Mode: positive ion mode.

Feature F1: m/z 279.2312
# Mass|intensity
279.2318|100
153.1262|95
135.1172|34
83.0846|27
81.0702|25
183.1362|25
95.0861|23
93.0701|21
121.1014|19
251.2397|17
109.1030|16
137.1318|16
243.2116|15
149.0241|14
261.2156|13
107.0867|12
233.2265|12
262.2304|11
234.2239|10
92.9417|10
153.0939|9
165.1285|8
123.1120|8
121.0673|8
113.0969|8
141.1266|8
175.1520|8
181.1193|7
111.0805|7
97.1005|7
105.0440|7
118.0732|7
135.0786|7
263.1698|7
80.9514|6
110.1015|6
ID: The ion is C18H31O2+. Retention time: 6.3 min.

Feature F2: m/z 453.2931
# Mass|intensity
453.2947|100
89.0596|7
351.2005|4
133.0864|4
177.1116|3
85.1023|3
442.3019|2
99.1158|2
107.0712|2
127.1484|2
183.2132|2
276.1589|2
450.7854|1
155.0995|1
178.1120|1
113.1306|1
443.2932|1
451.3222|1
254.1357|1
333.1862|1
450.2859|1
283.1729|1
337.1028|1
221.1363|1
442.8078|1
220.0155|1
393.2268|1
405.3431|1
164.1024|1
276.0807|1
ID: Low-mass fragments fit 133.0864 C6H13O3+, 127.1484 C9H19+, 89.0596 C4H9O2+. Retention time: 6.5 min.

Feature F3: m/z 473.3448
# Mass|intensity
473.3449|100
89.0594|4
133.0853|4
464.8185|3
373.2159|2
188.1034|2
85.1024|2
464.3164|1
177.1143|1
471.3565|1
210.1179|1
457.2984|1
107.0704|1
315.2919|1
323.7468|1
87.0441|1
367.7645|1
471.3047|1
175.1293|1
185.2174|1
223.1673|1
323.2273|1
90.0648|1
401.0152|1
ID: Best ion formula, uncertain: C24H50NaO7+. Retention time: 6.5 min.

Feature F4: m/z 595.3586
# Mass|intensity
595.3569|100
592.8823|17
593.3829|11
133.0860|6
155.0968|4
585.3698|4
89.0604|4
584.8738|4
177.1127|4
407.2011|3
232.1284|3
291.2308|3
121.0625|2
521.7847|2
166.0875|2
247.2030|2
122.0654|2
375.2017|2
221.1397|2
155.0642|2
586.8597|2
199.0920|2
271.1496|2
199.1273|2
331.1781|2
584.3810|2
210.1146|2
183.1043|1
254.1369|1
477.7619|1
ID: Low-mass fragments fit 133.0860 C6H13O3+, 89.0604 C4H9O2+. Retention time: 6.2 min.

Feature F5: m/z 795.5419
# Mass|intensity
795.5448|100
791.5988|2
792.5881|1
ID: Best ion formula, uncertain: C39H80NaO14+. This ion alone may not settle the call. Retention time: 6.6 min.

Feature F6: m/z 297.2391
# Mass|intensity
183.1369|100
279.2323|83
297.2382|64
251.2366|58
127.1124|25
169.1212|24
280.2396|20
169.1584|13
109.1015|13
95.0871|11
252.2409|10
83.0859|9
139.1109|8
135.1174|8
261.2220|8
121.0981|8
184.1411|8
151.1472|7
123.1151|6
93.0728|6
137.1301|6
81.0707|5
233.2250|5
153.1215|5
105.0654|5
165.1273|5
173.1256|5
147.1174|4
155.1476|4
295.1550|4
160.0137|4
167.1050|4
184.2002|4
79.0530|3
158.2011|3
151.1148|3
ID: Low-mass fragments fit 83.0859 C6H11+, 81.0707 C6H9+. Retention time: 6.2 min.

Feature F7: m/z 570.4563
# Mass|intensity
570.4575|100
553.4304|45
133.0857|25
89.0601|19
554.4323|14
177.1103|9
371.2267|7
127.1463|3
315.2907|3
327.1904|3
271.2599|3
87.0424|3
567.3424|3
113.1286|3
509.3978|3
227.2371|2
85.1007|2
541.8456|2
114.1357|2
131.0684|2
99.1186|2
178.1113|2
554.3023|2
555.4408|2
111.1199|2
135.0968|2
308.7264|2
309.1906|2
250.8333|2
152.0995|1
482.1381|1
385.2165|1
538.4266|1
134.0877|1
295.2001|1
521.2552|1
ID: Precursor loses NH3 to 553.4304. Low-mass fragments fit 89.0601 C4H9O2+, 85.1007 C6H13+. Retention time: 6.5 min.

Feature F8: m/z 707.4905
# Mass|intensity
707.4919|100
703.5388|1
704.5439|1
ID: Best ion formula, uncertain: C35H72NaO12+. This ion alone may not settle the call. Retention time: 6.5 min.

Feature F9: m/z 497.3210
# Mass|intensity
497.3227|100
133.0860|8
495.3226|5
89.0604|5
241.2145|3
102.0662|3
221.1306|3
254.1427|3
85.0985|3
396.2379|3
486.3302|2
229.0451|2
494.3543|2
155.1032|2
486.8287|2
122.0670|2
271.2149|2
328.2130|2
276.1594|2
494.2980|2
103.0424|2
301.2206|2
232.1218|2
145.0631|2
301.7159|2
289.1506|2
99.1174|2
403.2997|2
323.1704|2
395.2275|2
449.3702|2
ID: Low-mass fragments fit 133.0860 C6H13O3+, 99.1174 C7H15+, 89.0604 C4H9O2+. Retention time: 6.3 min.

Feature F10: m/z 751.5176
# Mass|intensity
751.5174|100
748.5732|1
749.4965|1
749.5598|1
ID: Best ion formula, uncertain: C37H76NaO13+. This ion alone may not settle the call. Retention time: 6.5 min.

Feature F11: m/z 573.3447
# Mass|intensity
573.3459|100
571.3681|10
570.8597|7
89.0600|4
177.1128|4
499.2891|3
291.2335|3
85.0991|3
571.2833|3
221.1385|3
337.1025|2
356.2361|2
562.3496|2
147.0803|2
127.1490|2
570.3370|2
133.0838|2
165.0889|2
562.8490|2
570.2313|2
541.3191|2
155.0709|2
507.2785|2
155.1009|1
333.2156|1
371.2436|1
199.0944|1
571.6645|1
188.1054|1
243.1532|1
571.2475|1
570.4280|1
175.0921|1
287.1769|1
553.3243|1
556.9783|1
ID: Precursor loses CH4O to 541.3191. Low-mass fragments fit 155.0709 C8H11O3+, 89.0600 C4H9O2+. Retention time: 6.2 min.

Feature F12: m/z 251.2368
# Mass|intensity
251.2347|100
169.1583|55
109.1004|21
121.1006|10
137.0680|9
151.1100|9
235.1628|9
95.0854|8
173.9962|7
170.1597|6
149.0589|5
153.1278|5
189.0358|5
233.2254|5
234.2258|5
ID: Tentative formulas, best first: C17H31O+ 0.91. Assuming C17H31O+: fragments: 233.2254 C17H29+, 169.1583 C11H21O+, 153.1278 C10H17O+, 121.1006 C9H13+, 109.1004 C8H13+, 95.0854 C7H11+. Retention time: 6.3 min.

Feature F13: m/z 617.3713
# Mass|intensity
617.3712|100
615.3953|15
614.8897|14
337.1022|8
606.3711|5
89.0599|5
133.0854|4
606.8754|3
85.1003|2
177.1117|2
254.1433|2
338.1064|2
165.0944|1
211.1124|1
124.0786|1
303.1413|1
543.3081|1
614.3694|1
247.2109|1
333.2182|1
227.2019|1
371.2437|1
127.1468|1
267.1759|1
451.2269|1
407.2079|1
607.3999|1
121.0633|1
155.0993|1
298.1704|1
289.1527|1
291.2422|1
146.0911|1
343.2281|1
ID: Low-mass fragments fit 89.0599 C4H9O2+, 85.1003 C6H13+. Retention time: 6.2 min.

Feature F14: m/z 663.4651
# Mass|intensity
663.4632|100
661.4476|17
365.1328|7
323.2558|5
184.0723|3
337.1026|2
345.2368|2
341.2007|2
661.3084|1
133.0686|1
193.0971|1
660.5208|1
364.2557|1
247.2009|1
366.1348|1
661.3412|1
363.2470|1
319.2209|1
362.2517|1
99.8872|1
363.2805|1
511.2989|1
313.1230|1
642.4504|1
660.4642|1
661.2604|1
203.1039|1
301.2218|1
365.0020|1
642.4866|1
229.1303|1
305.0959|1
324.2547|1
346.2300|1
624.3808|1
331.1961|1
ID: Best ion formula, uncertain: C33H68NaO11+. This ion alone may not settle the call. Retention time: 6.3 min.

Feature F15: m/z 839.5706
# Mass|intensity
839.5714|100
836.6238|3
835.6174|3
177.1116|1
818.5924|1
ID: Best ion formula, uncertain: C41H84NaO15+. This ion alone may not settle the call. Retention time: 6.5 min.

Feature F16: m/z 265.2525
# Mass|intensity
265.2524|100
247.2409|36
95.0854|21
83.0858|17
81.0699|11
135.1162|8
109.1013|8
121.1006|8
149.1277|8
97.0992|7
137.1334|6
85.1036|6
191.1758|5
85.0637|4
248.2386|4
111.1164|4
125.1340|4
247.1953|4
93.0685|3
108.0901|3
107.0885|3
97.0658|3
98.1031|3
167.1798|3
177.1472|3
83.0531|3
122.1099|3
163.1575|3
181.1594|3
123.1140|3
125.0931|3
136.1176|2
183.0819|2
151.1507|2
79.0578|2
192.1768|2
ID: Likely formula C18H34O2 ([M+H-H2O]+, ion C18H33O+). Likely class: Fatty Acyls. Retention time: 6.4 min.
Fragment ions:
- 81.0699: C6H9+
- 83.0858: C6H11+
- 95.0854: C7H11+
- 109.1013: C8H13+
- 111.1164: C8H15+
- 121.1006: C9H13+
- 135.1162: C10H15+
- 167.1798: C12H23+
- 181.1594: C12H21O+
- 247.2409: C18H31+
- 265.2524: C18H33O+ (precursor)

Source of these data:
Organism or sample type: Homo sapiens
Instrument: maXis
Material: feces
Dataset: Danone fermentation study
